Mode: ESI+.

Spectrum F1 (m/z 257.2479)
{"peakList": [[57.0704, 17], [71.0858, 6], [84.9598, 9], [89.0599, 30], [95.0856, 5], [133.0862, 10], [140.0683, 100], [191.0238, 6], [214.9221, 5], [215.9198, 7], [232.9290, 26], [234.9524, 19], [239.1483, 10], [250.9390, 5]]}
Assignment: Fragments with one fitting formula: 89.0599 C4H9O2+, 71.0858 C5H11+, 57.0704 C4H9+. Eluted at 3 s.

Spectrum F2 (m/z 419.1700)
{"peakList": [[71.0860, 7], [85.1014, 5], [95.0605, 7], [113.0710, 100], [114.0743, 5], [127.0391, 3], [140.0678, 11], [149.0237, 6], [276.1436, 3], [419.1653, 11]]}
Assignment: Fragments with one fitting formula: 113.0710 C5H9N2O+, 95.0605 C5H7N2+, 71.0860 C5H11+. Eluted at 29 s.

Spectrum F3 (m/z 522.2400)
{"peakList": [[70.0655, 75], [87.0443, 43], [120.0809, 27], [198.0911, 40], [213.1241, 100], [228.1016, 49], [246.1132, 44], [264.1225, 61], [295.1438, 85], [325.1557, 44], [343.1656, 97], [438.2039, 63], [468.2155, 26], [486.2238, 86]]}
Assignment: C25H36N3O9+; most likely C25H35N3O9 as [M+H]+. No structure assigned. Class: Carboxylic acids and derivatives. Confidence 0.90. Eluted at 116 s.
Possible structures for C25H35N3O9 [M+H]+ (probability): 14% O=C(CNC(Cc1ccccc1)C(=O)N1CCCC1C(=O)N1CCCC1C(=O)O)C(O)C(O)C(O)CO (in silico) | 4% O=C(O)C1CCCN1C(=O)C1CCCN1C(=O)C(Cc1ccccc1)NCC1(O)OC(CO)C(O)C1O (in silico) | 82% something else
Annotated peaks: 70.0655: C4H8N+ | 87.0443: C4H7O2+ | 120.0809: C8H10N+ | 198.0911: C13H12NO+ | 213.1241: C10H17N2O3+ | 228.1016: C14H14NO2+ | 246.1132: C14H16NO3+ | 264.1225: C14H18NO4+ | 295.1438: C18H19N2O2+ | 325.1557: C19H21N2O3+ | 343.1656: C19H23N2O4+ | 438.2039: C24H28N3O5+ | 468.2155: C25H30N3O6+ | 486.2238: C25H32N3O7+

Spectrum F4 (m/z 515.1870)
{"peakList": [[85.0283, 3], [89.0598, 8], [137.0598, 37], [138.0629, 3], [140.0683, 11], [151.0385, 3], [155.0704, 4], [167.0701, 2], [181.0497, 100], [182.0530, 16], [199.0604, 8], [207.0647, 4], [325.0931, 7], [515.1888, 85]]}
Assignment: C25H32NaO10+; most likely C25H32O10 as [M+Na]+. No structure assigned. Confidence 0.77. Eluted at 126 s.
Possible structures for C25H32O10 [M+Na]+ (probability): 20% COc1cc(C(=O)OCC2OC(OC(C)CCc3ccccc3)C(O)C(O)C2O)cc(OC)c1O (in silico) | 80% something else
Annotated peaks: 89.0598: C4H9O2+ | 137.0598: C8H9O2+ | 155.0704: C8H11O3+ | 181.0497: C9H9O4+ | 199.0604: C9H11O5+ | 325.0931: C15H17O8+ | 515.1888: precursor

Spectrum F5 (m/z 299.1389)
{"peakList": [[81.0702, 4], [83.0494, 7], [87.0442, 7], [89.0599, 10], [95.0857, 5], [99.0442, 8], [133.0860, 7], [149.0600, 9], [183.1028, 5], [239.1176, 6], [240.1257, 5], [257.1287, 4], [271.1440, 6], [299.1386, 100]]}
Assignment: Ion formula probably C17H19N2O3+. This scan alone may not settle the call. Confidence 0.69. Eluted at 181 s.
Annotated peaks: 81.0702: C6H9+ | 83.0494: C5H7O+ | 87.0442: C4H7O2+ | 95.0857: C7H11+ | 99.0442: C5H7O2+ | 149.0600: C9H9O2+ | 183.1028: C10H15O3+ | 239.1176: C15H15N2O+ | 240.1257: C15H16N2O+• | 257.1287: C15H17N2O2+ | 271.1440: C16H19N2O2+ | 299.1386: precursor

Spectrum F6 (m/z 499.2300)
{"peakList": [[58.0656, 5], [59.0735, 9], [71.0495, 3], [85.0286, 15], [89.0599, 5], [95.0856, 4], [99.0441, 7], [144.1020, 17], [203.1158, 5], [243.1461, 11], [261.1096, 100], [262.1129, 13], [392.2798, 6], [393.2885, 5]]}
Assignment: Ion formula probably C23H40KO9+. Another ion of the same compound would help confirm this. Confidence 0.74. Eluted at 182 s.
Annotated peaks: 85.0286: C4H5O2+ | 89.0599: C4H9O2+ | 95.0856: C7H11+ | 99.0441: C5H7O2+ | 261.1096: C10H22KO5+

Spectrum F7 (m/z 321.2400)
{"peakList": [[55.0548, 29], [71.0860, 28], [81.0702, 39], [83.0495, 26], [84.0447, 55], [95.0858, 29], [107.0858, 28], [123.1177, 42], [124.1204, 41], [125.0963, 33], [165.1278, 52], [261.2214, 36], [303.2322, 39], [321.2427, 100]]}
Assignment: C20H33O3+; most likely C20H32O3 as [M+H]+. No structure assigned. Confidence 0.83. Eluted at 224 s.
Annotated peaks: 55.0548: C4H7+ | 71.0860: C5H11+ | 81.0702: C6H9+ | 83.0495: C5H7O+ | 95.0858: C7H11+ | 107.0858: C8H11+ | 123.1177: C9H15+ | 125.0963: C8H13O+ | 165.1278: C11H17O+ | 261.2214: C18H29O+ | 303.2322: C20H31O2+ | 321.2427: precursor

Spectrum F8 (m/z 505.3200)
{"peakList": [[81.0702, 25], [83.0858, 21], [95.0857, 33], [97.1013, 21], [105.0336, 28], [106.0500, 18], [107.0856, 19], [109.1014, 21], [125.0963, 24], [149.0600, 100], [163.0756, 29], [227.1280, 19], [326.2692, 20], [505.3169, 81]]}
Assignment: Fragments with one fitting formula: 109.1014 C8H13+, 107.0856 C8H11+, 106.0500 C3H8NO3+, 97.1013 C7H13+, 95.0857 C7H11+, 83.0858 C6H11+, 81.0702 C6H9+. Eluted at 241 s.

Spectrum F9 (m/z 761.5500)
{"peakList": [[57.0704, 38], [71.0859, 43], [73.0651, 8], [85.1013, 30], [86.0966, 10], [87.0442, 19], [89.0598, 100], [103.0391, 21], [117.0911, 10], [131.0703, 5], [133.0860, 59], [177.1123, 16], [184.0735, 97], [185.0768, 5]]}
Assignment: Fragments with one fitting formula: 103.0391 C4H7O3+, 89.0598 C4H9O2+, 87.0442 C4H7O2+, 86.0966 C5H12N+, 85.1013 C6H13+, 71.0859 C5H11+, 57.0704 C4H9+. Eluted at 281 s.

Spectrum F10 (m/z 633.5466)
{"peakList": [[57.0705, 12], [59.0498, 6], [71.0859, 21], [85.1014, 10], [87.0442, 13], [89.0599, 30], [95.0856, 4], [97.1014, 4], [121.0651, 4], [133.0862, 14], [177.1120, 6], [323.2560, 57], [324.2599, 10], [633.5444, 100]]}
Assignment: Ion formula probably C38H74NaO5+. Another ion of the same compound would help confirm this. Confidence 0.50. Eluted at 334 s.
Annotated peaks: 57.0705: C4H9+ | 59.0498: C3H7O+ | 71.0859: C5H11+ | 85.1014: C6H13+ | 87.0442: C4H7O2+ | 95.0856: C7H11+ | 97.1014: C7H13+ | 121.0651: C8H9O+ | 323.2560: C18H36NaO3+ | 633.5444: precursor

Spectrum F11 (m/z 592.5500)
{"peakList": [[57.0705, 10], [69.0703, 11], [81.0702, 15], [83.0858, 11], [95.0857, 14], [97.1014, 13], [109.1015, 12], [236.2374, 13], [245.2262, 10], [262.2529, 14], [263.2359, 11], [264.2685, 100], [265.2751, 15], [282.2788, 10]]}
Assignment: Fragments with one fitting formula: 109.1015 C8H13+, 97.1014 C7H13+, 95.0857 C7H11+, 83.0858 C6H11+, 81.0702 C6H9+, 69.0703 C5H9+, 57.0705 C4H9+. Candidate ion formulas, none certain: C38H74NOS+ 0.08. Eluted at 338 s.

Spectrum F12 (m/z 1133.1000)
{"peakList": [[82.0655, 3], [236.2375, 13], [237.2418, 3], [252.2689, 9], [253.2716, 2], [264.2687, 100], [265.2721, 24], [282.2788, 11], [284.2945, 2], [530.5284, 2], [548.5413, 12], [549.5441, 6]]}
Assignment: Ion formula probably C72H143N2O6+. What was isolated is the M+1 isotope of that ion. Confidence 0.78. Eluted at 341 s.

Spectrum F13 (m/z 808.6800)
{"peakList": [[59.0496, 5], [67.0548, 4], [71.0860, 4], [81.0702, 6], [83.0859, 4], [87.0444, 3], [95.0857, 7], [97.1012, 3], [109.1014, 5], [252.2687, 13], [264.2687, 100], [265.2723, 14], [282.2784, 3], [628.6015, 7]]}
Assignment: Fragments with one fitting formula: 109.1014 C8H13+, 95.0857 C7H11+, 81.0702 C6H9+, 59.0496 C3H7O+. Eluted at 354 s.

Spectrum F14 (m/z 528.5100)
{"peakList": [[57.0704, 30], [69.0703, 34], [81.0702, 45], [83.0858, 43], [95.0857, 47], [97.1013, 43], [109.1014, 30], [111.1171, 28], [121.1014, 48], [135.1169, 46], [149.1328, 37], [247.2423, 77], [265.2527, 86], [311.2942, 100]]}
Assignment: Fragments with one fitting formula: 149.1328 C11H17+, 135.1169 C10H15+, 121.1014 C9H13+, 111.1171 C8H15+, 109.1014 C8H13+, 97.1013 C7H13+, 95.0857 C7H11+, 83.0858 C6H11+, 81.0702 C6H9+, 69.0703 C5H9+, 57.0704 C4H9+. Eluted at 354 s.

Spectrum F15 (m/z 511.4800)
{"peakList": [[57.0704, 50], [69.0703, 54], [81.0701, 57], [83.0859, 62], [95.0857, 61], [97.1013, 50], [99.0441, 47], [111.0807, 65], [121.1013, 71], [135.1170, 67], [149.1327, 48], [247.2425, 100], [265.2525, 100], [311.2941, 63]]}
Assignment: Fragments with one fitting formula: 149.1327 C11H17+, 135.1170 C10H15+, 121.1013 C9H13+, 97.1013 C7H13+, 95.0857 C7H11+, 83.0859 C6H11+, 81.0701 C6H9+, 69.0703 C5H9+, 57.0704 C4H9+. Eluted at 358 s.

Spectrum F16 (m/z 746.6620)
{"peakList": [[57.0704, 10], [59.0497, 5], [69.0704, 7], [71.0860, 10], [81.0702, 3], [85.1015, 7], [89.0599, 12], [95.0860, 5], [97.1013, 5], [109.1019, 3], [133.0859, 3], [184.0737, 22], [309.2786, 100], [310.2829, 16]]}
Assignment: Fragments with one fitting formula: 97.1013 C7H13+, 89.0599 C4H9O2+, 85.1015 C6H13+, 71.0860 C5H11+, 69.0704 C5H9+, 59.0497 C3H7O+, 57.0704 C4H9+. Candidate ion formulas, none certain: C47H88NO5+ 0.32. Eluted at 360 s.

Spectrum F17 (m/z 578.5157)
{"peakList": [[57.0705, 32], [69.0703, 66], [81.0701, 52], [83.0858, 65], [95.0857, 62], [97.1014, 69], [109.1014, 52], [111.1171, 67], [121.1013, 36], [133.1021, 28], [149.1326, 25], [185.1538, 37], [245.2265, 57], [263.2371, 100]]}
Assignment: Ion formula probably C34H69NNaO4+. Another ion of the same compound would help confirm this. Confidence 0.59. Eluted at 363 s.
Annotated peaks: 57.0705: C4H9+ | 69.0703: C5H9+ | 81.0701: C6H9+ | 83.0858: C6H11+ | 95.0857: C7H11+ | 97.1014: C7H13+ | 109.1014: C8H13+ | 111.1171: C8H15+ | 121.1013: C9H13+ | 133.1021: C10H13+ | 149.1326: C11H17+ | 185.1538: C11H21O2+ | 245.2265: C18H29+ | 263.2371: C18H31O+

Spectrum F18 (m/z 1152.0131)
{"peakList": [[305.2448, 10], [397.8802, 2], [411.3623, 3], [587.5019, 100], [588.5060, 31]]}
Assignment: The ion is C72H136NaO8+. Another ion of the same compound would help confirm this. Some main peaks are unassigned, so the spectrum may be mixed. Eluted at 364 s.

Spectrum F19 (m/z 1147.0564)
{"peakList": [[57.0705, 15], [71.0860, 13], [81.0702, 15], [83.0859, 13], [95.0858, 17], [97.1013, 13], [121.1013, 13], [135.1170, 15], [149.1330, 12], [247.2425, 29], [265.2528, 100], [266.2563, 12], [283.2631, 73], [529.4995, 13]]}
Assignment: Tentatively 13-(9Z-octadecenoyloxy)-octadecanoate, CCCCCCCCC=CCCCCCCCC(=O)OC(CCCCC)CCCCCCCCCCCC(=O)O or a related isomer (C36H68O4, [2M+NH4]+). Class: Fatty Acyls. Another ion of the same compound would help confirm this. Confidence 0.51. Eluted at 365 s.
Annotated peaks: 57.0705: C4H9+ | 71.0860: C5H11+ | 81.0702: C6H9+ | 83.0859: C6H11+ | 95.0858: C7H11+ | 97.1013: C7H13+ | 121.1013: C9H13+ | 135.1170: C10H15+ | 149.1330: C11H17+ | 247.2425: C18H31+ | 265.2528: C18H33O+ | 283.2631: C18H35O2+

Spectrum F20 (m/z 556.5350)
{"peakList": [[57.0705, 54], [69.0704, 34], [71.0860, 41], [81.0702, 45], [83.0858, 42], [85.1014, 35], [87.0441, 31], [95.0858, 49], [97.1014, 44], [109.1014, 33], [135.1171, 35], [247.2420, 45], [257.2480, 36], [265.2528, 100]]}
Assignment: Tentatively hexadecanoyl 6-hydroxyoctadecanoate, CCCCCCCCCCCCCCCC(=O)OC(=O)CCCCC(O)CCCCCCCCCCCC or a related isomer (C34H66O4, [M+NH4]+). Class: Fatty Acyls. Confidence 0.50. Eluted at 365 s.
Annotated peaks: 57.0705: C4H9+ | 69.0704: C5H9+ | 71.0860: C5H11+ | 81.0702: C6H9+ | 83.0858: C6H11+ | 85.1014: C6H13+ | 87.0441: C4H7O2+ | 95.0858: C7H11+ | 97.1014: C7H13+ | 109.1014: C8H13+ | 135.1171: C10H15+ | 247.2420: C18H31+ | 257.2480: C16H33O2+ | 265.2528: C18H33O+

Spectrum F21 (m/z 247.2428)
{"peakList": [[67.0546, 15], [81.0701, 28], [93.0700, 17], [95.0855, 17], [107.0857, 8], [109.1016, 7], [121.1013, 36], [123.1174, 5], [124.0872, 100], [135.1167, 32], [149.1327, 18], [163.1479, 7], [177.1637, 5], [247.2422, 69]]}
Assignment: The ion is C18H31+. Confidence 1.00. Eluted at 368 s.
Possible structures (probability): 16% octadeca-7,9,12-trien-6-ol, CCCCCC=CCC=CC=CC(O)CCCCC as [M+H-H2O]+ | 8% octadeca-9,12,15-trien-8-ol, CCC=CCC=CCC=CC(O)CCCCCCC as [M+H-H2O]+ | 6% octadeca-3,6,9,12-tetraene, CCC=CCC=CCC=CCC=CCCCCC as [M+H]+ | 70% something else
Annotated peaks: 67.0546: C5H7+ | 81.0701: C6H9+ | 93.0700: C7H9+ | 95.0855: C7H11+ | 107.0857: C8H11+ | 109.1016: C8H13+ | 121.1013: C9H13+ | 123.1174: C9H15+ | 135.1167: C10H15+ | 149.1327: C11H17+ | 163.1479: C12H19+ | 177.1637: C13H21+ | 247.2422: precursor

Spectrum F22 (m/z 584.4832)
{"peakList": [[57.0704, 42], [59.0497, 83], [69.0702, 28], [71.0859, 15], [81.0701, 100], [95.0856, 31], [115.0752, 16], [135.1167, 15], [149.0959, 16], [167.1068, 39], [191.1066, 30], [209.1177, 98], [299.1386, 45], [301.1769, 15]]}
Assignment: Fragments with one fitting formula: 135.1167 C10H15+, 95.0856 C7H11+, 81.0701 C6H9+, 71.0859 C5H11+, 69.0702 C5H9+, 59.0497 C3H7O+, 57.0704 C4H9+. Eluted at 377 s.

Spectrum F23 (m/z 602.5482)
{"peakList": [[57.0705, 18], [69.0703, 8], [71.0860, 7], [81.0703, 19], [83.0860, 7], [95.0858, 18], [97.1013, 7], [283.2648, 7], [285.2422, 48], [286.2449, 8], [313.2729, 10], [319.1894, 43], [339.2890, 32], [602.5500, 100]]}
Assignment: Likely the lipid Cer 37:1;O2 (C37H73NO3, [M+Na]+). Another ion of the same compound would help confirm this. Confidence 0.87. Eluted at 381 s.
Annotated peaks: 57.0705: C4H9+ | 69.0703: C5H9+ | 71.0860: C5H11+ | 81.0703: C6H9+ | 83.0860: C6H11+ | 95.0858: C7H11+ | 97.1013: C7H13+ | 283.2648: C18H35O2+ | 285.2422: C17H33O3+ | 313.2729: C19H37O3+ | 602.5500: precursor

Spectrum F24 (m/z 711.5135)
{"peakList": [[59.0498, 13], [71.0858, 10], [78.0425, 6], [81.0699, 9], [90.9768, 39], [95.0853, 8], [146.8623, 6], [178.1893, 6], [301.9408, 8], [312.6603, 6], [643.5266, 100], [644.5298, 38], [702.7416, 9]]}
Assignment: Fragments with one fitting formula: 95.0853 C7H11+, 81.0699 C6H9+, 71.0858 C5H11+, 59.0498 C3H7O+. Eluted at 391 s.

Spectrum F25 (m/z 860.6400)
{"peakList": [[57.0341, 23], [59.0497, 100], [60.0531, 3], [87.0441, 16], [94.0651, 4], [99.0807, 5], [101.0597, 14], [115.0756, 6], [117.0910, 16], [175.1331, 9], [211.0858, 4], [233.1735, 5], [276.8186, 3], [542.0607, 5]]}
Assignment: Fragments with one fitting formula: 87.0441 C4H7O2+, 59.0497 C3H7O+, 57.0341 C3H5O+. Eluted at 393 s.

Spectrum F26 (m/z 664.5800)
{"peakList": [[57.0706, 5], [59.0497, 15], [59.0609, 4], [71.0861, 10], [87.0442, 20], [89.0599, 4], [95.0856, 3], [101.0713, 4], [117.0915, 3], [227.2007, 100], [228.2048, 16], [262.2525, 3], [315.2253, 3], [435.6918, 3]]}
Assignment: Fragments with one fitting formula: 87.0442 C4H7O2+, 71.0861 C5H11+, 59.0497 C3H7O+. Eluted at 393 s.

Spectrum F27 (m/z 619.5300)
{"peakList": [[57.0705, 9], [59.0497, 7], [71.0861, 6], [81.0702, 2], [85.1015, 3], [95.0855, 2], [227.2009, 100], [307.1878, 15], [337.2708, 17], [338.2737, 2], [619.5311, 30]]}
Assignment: Fragments with one fitting formula: 71.0861 C5H11+, 59.0497 C3H7O+, 57.0705 C4H9+. Eluted at 395 s.

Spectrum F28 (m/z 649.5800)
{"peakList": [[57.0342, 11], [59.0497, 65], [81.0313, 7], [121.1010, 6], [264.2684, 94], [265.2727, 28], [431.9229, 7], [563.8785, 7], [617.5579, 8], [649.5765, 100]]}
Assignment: Fragments with one fitting formula: 121.1010 C9H13+, 59.0497 C3H7O+, 57.0342 C3H5O+. Eluted at 396 s.

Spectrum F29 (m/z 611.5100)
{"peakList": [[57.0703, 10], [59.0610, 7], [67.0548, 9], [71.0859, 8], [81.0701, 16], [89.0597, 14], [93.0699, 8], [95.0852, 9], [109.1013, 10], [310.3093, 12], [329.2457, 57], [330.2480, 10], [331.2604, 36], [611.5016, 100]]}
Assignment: Fragments with one fitting formula: 109.1013 C8H13+, 95.0852 C7H11+, 93.0699 C7H9+, 89.0597 C4H9O2+, 81.0701 C6H9+, 71.0859 C5H11+, 67.0548 C5H7+, 59.0610 C2H7N2+, 57.0703 C4H9+. Eluted at 397 s.

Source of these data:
Species: Homo sapiens
Acquired on: Q Exactive
Extract: ethanol-water (9:1)
Method: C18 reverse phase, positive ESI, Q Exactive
Time: day 14
Material: feces
